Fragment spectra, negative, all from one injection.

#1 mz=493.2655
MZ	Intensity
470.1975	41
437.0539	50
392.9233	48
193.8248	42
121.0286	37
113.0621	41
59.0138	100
Tentative composition C23H41O11-. Another ion of the same compound would help confirm this. Some main peaks are unassigned, so the spectrum may be mixed. The spectrum may be mixed. Observed at 15.5 min. CE 30.

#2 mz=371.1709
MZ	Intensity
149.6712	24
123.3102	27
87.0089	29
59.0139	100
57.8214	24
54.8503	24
Ion formula C18H27O8-; adduct and structure open. The spectrum may be mixed. Observed at 15.5 min. CE 30.
Peak formulas, by exact mass: 87.0089 = C3H3O3- | 59.0139 = C2H3O2-

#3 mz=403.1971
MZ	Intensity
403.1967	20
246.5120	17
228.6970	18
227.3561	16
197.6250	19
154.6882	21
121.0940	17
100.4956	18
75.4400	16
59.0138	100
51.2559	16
Ion formula C19H31O9-; adduct and structure open. A better scan would help confirm this. Some main peaks are unassigned, so the spectrum may be mixed. The spectrum may be mixed. Observed at 15.5 min. CE 30.

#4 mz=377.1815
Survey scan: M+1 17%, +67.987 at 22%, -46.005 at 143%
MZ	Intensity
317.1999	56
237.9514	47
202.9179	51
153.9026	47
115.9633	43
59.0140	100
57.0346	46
Ion formula C17H29O9-; adduct and structure open. A better scan would help confirm this. Observed at 15.5 min. CE 30.

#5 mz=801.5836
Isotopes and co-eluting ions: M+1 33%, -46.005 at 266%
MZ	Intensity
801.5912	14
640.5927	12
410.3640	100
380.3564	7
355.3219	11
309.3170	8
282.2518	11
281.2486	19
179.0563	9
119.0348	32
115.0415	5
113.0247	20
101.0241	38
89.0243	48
Ion formula C44H83NO9P-; adduct and structure open. What was isolated is the M+1 isotope of that ion. Observed at 15.5 min. CE 30.

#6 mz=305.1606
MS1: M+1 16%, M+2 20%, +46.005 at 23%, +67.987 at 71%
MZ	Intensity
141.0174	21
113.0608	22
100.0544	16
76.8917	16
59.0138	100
Tentative composition C14H25O7-. A better scan would help confirm this. Observed at 15.5 min. CE 30.
Peak formulas, by exact mass: 113.0608 = C6H9O2- | 59.0138 = C2H3O2-

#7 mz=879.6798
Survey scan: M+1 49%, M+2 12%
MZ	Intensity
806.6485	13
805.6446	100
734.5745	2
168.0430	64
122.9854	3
A weak lead: SM 40:0;O4, C45H93N2O8P, [M+CH3COO]-. Observed at 15.5 min. CE 30.
Peak formulas, by exact mass: 805.6446 = C44H90N2O8P- (C3H6O2 lost) | 168.0430 = C4H11NO4P-

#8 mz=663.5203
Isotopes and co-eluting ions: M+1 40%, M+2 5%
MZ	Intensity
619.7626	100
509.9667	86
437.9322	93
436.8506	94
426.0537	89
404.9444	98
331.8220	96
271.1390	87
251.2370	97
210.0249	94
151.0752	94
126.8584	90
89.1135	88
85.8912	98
Reads as inorganic or metal-containing ion. Observed at 15.5 min. CE 30.

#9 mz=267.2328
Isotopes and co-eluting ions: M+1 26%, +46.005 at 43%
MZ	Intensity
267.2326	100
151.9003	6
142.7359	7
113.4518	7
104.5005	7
Tentative composition C17H31O2-. A better scan would help confirm this. Observed at 15.5 min. CE 30.

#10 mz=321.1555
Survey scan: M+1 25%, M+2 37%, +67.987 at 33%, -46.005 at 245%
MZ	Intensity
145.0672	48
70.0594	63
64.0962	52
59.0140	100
Ion formula C14H25O8-; adduct and structure open. A better scan would help confirm this. Observed at 15.5 min. CE 30.

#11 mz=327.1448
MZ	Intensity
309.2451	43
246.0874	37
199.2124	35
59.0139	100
Tentative composition C16H23O7-. A better scan would help confirm this. The spectrum may be mixed. Observed at 15.5 min. CE 30.

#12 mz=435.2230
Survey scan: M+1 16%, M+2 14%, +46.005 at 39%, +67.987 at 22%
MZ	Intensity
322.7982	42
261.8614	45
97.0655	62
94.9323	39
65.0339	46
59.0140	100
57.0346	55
Tentative composition C20H35O10-. Observed at 15.5 min. CE 30.
Peak formulas, by exact mass: 97.0655 = C6H9O- | 59.0140 = C2H3O2- | 57.0346 = C3H5O-

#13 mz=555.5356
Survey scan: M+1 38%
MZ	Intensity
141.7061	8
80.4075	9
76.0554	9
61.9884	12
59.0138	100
Tentative composition C35H71O4-. A better scan would help confirm this. Observed at 15.5 min. CE 30.
Peak formulas, by exact mass: 59.0138 = C2H3O2-

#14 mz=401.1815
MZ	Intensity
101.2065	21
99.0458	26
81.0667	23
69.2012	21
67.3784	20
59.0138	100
Tentative composition C19H29O9-. The spectrum may be mixed. Observed at 15.5 min. CE 30.
Peak formulas, by exact mass: 99.0458 = C5H7O2- | 59.0138 = C2H3O2-

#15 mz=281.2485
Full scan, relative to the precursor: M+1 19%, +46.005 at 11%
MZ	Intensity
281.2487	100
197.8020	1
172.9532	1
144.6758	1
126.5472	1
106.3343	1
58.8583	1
Ion formula C18H33O2-; adduct and structure open. A better scan would help confirm this. Observed at 15.5 min. CE 30.

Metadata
Organism: Caenorhabditis elegans
Instrument: Thermo Orbitrap ID-X Tribrid
Preparation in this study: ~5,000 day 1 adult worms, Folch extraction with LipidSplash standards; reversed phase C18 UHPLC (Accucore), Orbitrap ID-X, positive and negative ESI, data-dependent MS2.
This injection: genotype: osm-8(dr170) ptr-23(dr180) double mutant; time: day 1 adult; material: whole worms (day 1 adults); method: negative mode lipidomics, C18; medium: NGM plates with OP50, 51 mM NaCl
Study: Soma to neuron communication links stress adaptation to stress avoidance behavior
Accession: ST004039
